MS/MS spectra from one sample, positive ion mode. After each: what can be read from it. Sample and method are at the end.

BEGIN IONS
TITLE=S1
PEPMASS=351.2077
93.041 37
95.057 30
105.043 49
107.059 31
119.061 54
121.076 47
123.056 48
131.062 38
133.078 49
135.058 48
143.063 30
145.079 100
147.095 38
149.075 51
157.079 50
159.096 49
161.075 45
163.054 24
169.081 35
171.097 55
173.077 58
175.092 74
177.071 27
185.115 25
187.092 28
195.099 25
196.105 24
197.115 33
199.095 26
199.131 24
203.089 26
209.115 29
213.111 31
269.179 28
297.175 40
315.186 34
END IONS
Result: Mass differences fit 2 H2O to 315.186, 3 H2O to 297.175. By mass alone: 123.056 C6H7N2O+, 119.061 C7H7N2+. Formula: undetermined. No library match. Eluted at 1.3 min.

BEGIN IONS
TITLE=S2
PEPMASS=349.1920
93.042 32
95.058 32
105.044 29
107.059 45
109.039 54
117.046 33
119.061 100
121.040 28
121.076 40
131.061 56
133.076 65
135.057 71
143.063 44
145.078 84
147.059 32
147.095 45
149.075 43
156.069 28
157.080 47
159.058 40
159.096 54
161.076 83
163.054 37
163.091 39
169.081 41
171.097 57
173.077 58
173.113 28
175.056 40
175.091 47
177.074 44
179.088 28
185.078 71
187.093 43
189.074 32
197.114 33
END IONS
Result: By mass alone: 119.061 C7H7N2+, 109.039 C5H5N2O+, 105.044 C6H5N2+. Formula: undetermined. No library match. Eluted at 2.1 min.

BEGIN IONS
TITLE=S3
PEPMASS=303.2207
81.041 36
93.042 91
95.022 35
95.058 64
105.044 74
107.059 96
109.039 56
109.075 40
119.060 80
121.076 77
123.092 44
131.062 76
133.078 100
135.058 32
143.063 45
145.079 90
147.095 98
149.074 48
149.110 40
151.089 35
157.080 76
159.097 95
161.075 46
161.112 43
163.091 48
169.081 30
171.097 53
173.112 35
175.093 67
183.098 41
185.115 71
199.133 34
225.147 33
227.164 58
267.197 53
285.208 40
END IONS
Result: Mass differences fit H2O to 285.208. Formula: undetermined. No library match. Eluted at 2.0 min.

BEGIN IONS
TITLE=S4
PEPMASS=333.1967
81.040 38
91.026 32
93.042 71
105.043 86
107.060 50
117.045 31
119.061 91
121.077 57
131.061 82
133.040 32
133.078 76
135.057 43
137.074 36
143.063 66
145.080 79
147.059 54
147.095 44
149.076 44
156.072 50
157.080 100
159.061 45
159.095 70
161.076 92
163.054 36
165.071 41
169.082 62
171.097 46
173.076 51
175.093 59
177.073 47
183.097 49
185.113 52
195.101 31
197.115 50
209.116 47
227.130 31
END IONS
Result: By mass alone: 119.061 C7H7N2+, 117.045 C7H5N2+. Formula: undetermined. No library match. Eluted at 1.6 min.

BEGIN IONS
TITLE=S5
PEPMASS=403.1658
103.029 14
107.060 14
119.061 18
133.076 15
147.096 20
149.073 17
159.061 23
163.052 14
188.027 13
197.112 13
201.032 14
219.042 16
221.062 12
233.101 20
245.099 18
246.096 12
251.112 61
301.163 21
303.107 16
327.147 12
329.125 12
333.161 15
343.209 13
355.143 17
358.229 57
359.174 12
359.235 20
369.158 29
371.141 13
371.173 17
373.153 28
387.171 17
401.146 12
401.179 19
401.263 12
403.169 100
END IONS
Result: Mass differences fit CO2 to 359.174. By mass alone: 119.061 C7H7N2+, 107.060 C6H7N2+. Formula: undetermined. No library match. Eluted at 1.2 min.

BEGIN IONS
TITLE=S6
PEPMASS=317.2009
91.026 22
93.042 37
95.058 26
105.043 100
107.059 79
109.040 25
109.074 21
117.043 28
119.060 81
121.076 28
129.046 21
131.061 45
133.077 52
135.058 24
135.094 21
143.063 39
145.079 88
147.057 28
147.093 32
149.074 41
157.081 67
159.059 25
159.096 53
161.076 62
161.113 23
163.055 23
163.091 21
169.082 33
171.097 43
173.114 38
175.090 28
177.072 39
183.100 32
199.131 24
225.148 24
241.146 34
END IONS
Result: By mass alone: 119.060 C7H7N2+. Formula: undetermined. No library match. Eluted at 1.2 min.

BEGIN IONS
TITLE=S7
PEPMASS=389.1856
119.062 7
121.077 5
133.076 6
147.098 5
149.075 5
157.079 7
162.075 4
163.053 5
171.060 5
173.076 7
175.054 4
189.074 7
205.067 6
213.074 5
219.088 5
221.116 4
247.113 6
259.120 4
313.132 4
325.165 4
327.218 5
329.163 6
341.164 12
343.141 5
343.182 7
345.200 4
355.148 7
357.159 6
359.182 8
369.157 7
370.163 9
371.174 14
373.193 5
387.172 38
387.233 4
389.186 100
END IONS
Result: Ion formula probably C19H26ClN6O+. A better scan would help confirm this. Eluted at 1.6 min.

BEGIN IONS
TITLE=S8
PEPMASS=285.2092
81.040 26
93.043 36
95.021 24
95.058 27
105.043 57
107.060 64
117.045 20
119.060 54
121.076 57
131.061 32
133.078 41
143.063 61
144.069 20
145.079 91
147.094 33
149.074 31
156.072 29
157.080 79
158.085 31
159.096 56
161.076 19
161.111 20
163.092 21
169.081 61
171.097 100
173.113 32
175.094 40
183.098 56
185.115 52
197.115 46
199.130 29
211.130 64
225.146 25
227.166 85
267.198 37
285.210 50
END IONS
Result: Mass differences fit H2O to 267.198. By mass alone: 117.045 C7H5N2+. Formula: undetermined. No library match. Eluted at 2.0 min.

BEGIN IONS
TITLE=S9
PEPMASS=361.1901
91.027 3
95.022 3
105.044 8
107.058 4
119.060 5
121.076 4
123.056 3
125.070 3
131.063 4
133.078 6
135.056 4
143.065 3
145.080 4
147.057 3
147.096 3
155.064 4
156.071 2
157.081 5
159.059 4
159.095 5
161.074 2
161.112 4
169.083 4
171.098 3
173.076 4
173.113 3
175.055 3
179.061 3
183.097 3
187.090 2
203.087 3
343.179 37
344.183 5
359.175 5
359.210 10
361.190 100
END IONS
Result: Ion formula probably C21H26N2NaO2+. Eluted at 1.6 min.

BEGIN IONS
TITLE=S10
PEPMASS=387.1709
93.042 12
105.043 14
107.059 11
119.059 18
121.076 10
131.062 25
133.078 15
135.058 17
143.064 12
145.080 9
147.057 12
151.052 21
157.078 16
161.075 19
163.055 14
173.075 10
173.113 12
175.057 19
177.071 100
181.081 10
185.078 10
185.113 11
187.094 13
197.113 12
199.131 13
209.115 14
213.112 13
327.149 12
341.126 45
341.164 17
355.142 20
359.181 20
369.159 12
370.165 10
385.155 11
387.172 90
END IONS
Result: Ion formula probably C24H23N2O3+. A better scan would help confirm this. Eluted at 1.5 min.

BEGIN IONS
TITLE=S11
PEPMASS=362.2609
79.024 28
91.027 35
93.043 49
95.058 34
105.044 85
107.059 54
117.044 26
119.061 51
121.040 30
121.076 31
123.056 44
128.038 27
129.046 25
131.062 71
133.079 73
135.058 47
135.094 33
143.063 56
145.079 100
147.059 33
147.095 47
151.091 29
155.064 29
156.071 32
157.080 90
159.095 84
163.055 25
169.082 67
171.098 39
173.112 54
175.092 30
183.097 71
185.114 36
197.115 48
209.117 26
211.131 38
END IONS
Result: By mass alone: 163.055 C13H7+, 119.061 C7H7N2+, 117.044 C7H5N2+. Formula: undetermined. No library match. Eluted at 1.8 min.

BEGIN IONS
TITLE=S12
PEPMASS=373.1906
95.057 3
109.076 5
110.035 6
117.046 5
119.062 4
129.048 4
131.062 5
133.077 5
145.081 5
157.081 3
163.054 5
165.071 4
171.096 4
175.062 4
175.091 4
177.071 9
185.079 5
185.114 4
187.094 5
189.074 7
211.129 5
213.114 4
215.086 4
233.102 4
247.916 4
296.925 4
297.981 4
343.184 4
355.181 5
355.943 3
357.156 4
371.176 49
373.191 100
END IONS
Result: By mass alone: 110.035 C4H4N3O+, 109.076 C6H9N2+. Formula: undetermined. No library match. Eluted at 1.7 min.

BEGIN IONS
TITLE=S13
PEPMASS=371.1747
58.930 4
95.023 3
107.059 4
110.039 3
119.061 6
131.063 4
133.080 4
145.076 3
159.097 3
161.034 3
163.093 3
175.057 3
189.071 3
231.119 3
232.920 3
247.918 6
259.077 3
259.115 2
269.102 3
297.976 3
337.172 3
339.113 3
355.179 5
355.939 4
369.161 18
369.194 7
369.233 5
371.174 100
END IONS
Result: Ion formula probably C19H24ClN6+. This ion alone may not settle the call. Eluted at 1.7 min.

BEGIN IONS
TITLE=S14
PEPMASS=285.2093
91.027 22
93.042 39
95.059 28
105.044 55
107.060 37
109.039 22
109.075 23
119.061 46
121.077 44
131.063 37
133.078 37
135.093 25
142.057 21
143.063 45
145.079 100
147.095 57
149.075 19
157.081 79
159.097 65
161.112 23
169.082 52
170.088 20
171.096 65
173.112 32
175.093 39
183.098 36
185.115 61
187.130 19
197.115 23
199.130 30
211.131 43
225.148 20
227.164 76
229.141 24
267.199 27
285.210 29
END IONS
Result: Mass differences fit H2O to 267.199. By mass alone: 119.061 C7H7N2+. Formula: undetermined. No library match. Eluted at 1.3 min.

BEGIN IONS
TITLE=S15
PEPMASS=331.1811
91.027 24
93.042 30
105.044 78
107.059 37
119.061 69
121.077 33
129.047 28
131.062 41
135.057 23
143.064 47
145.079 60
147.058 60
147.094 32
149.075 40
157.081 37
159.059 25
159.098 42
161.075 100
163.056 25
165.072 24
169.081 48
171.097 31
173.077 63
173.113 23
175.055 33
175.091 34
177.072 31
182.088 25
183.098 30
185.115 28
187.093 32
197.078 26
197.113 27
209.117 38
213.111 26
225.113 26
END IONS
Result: By mass alone: 119.061 C7H7N2+. Formula: undetermined. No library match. Eluted at 1.9 min.

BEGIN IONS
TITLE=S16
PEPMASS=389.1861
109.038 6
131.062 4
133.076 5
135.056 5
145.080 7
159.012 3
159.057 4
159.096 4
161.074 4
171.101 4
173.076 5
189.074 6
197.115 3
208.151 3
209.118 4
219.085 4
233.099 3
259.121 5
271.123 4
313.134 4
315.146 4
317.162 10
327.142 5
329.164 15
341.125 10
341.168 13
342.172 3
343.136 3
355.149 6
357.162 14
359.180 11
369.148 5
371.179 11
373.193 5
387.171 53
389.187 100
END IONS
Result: Mass differences fit C2H4O2 to 329.164. Formula: undetermined. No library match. Eluted at 1.1 min.

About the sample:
Source: Sarcophyton glaucum
MS platform: maXis
Latitude and longitude as deposited: 7.70 N, 134.56 E
Material: soft coral tissue, dried
Method: C18 reverse phase, ESI positive, maXis
Genotype: clade D
Extract: dichloromethane-methanol (1:1)
Dataset: Sarcophyton coral samples from Palau
Keywords: coral
